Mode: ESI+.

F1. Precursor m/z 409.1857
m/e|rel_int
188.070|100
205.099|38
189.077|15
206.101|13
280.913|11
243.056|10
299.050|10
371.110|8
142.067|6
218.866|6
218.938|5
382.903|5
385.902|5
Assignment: Tentatively Tryptophan, NC(Cc1c[nH]c2ccccc12)C(=O)O or a related isomer (C11H12N2O2, [2M+H]+). Another ion of the same compound would help confirm this. Confidence 0.66. Retention 81 s.
Peak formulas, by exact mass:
  188.070 C11H10NO2+
  205.099 C16H13+

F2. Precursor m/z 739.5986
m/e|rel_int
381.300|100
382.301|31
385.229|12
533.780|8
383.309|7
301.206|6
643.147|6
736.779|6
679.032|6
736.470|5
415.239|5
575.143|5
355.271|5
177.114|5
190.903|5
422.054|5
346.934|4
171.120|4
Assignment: Tentative composition C42H84NaO8+. A better scan would help confirm this. Confidence 0.84. Retention 334 s.
Peak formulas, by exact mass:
  381.300 C23H41O4+
  383.309 C21H44NaO4+

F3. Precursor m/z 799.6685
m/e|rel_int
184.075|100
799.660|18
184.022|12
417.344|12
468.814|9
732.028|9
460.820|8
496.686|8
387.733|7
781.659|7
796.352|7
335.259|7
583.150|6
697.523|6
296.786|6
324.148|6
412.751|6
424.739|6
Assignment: Ion C46H92N2O6P+, likely [M+H]+ of C46H91N2O6P; structure open. Confidence 0.76. Retention 338 s.
Peak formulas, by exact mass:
  184.075 C12H10NO+
  781.659 C46H90N2O5P+ (loss of H2O)
  799.660 precursor

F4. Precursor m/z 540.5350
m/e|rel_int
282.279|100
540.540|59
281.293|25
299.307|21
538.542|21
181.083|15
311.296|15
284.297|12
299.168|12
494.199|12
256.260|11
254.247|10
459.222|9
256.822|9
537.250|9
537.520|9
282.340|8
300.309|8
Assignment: Ranked ion formulas (unconfirmed): C34H70NO3+ (27% of fragment height). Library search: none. Retention 405 s.

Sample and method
Organism: Homo sapiens
Mass spectrometer: maXis
Data set: DrugMetabolism
Keywords: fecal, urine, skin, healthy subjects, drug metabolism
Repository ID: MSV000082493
